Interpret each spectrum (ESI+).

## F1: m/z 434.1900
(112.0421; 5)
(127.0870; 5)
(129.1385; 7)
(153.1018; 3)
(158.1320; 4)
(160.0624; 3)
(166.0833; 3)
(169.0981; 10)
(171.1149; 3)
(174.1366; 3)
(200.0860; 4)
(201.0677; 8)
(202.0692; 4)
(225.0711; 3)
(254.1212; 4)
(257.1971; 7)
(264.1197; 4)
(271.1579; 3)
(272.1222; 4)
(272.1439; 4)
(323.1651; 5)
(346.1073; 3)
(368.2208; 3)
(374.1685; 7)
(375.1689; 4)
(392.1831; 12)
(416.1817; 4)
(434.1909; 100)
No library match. No formula scored well. Mass differences fit C2H4O2 to 374.1685. By mass alone: 160.0624 C7H6N5+, 129.1385 C7H17N2+, 127.0870 C6H11N2O+. Observed at 0.6 min.

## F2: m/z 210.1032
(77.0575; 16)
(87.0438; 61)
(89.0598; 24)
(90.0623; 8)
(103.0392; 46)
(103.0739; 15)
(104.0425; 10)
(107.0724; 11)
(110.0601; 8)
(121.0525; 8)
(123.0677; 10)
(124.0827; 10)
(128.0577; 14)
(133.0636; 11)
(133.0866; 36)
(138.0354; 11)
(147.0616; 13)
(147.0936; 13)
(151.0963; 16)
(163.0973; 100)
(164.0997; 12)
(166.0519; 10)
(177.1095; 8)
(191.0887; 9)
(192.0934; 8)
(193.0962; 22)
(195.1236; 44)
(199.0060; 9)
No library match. No formula scored well. Observed at 0.8 min.

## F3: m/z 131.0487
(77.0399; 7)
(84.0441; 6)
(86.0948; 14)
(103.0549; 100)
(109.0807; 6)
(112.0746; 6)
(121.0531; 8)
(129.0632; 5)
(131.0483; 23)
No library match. No formula scored well. Mass differences fit CO to 103.0549. Observed at 0.6 min.

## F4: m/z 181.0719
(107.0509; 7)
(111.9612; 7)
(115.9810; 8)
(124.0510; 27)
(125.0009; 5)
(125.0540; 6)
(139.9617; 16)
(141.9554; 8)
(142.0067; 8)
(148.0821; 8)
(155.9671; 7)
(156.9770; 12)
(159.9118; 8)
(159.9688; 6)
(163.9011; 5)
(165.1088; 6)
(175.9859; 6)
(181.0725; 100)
Ion formula C7H9N4O2+; adduct and structure open. This scan alone may not settle the call. Observed at 1.3 min.

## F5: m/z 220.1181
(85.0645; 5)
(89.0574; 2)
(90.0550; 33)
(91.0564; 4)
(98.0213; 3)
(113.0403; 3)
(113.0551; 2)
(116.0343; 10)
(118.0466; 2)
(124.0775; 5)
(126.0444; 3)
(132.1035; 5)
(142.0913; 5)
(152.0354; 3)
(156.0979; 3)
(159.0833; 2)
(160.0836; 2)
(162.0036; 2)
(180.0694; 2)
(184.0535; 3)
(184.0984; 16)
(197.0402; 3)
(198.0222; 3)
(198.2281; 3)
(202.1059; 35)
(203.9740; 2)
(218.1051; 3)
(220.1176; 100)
Ion formula C9H18NO5+; adduct and structure open. This scan alone may not settle the call. Observed at 0.7 min.

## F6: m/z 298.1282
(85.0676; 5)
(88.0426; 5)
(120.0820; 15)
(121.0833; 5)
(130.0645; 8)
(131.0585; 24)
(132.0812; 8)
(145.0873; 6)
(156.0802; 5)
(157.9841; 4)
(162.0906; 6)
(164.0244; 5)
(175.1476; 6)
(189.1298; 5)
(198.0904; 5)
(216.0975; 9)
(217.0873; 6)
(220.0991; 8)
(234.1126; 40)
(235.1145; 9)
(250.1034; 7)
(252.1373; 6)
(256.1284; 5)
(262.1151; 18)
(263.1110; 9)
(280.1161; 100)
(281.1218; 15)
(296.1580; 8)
Ion formula C14H20NO6+; adduct and structure open. This scan alone may not settle the call. Observed at 0.7 min.

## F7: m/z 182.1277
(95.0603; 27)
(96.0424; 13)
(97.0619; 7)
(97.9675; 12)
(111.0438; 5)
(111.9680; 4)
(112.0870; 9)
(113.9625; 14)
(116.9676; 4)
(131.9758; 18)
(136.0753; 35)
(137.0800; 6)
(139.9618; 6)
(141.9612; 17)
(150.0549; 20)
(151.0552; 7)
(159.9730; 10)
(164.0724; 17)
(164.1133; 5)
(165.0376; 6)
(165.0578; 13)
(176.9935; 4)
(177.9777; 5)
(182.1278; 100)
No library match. No formula scored well. By mass alone: 136.0753 C8H10NO+, 112.0870 C5H10N3+, 95.0603 C5H7N2+. Observed at 0.5 min.

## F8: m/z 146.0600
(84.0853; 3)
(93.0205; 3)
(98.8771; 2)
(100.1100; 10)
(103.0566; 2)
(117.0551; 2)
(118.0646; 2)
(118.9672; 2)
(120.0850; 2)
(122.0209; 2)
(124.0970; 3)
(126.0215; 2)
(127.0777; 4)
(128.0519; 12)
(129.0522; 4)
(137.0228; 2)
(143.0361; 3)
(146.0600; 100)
Ion formula probably C9H8NO+. Observed at 0.8 min.

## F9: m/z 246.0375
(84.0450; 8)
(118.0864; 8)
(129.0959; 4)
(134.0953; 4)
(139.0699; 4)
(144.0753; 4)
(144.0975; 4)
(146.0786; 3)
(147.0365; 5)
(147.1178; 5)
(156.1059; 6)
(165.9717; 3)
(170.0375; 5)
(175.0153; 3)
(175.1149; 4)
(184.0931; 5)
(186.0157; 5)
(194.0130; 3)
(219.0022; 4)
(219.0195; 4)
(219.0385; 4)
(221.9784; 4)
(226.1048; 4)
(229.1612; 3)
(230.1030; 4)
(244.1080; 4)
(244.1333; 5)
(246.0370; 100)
Ion formula probably C10H9NNaO5+. Another ion of the same compound would help confirm this. Observed at 0.6 min.

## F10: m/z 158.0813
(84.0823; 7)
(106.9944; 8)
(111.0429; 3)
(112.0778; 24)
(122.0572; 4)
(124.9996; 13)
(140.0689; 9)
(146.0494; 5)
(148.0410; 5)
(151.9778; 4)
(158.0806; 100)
Ion formula probably C7H12NO3+. Observed at 0.6 min.

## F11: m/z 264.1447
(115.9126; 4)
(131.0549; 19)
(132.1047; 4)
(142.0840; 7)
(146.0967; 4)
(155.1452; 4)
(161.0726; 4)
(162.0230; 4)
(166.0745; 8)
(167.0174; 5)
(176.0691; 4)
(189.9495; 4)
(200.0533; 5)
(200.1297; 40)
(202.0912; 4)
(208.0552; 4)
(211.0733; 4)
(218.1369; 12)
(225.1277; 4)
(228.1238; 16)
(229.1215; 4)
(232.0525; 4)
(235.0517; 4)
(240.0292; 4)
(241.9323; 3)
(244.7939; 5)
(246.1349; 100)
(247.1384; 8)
Ion formula C11H22NO6+; adduct and structure open. This scan alone may not settle the call. Observed at 0.5 min.

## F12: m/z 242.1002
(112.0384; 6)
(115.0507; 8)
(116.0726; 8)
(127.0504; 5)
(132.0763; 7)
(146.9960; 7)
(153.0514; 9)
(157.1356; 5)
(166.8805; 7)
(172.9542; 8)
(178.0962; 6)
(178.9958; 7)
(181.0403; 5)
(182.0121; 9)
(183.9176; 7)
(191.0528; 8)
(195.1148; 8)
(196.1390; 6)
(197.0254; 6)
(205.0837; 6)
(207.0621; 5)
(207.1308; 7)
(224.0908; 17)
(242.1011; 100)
Ion formula C9H17NNaO5+; adduct and structure open. Another ion of the same compound would help confirm this. Observed at 0.7 min.

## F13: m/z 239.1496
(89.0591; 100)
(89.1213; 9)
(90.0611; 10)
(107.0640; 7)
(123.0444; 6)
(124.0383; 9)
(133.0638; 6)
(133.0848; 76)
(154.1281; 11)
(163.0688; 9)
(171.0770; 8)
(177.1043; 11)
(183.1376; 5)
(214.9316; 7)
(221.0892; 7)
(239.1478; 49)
Tentatively pentaethylene glycol, OCCOCCOCCOCCOCCO (C10H22O6, [M+H]+). Observed at 1.4 min.
Peaks: 89.0591 C4H9O2+; 123.0444 C7H7O2+; 239.1478 precursor
Ranked candidates for C10H22O6 [M+H]+: pentaethylene glycol, OCCOCCOCCOCCOCCO, p=52%; other, p=48%

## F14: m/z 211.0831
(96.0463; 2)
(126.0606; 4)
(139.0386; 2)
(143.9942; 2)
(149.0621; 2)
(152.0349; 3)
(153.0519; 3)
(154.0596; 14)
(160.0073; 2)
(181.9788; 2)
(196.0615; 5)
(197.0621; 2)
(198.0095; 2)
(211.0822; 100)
Ion formula probably C8H11N4O3+. Observed at 1.8 min.

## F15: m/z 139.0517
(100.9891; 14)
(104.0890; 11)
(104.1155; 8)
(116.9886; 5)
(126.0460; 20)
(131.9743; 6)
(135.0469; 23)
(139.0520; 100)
Ion formula C4H12O3P+; adduct and structure open. This scan alone may not settle the call. Observed at 1.4 min.

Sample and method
Species: Homo sapiens
Mass spectrometer: maXis impact HD
Sample: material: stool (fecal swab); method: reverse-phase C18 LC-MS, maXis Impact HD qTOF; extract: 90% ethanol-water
Title: American Gut Phase 1 - Metabolomics
Accession: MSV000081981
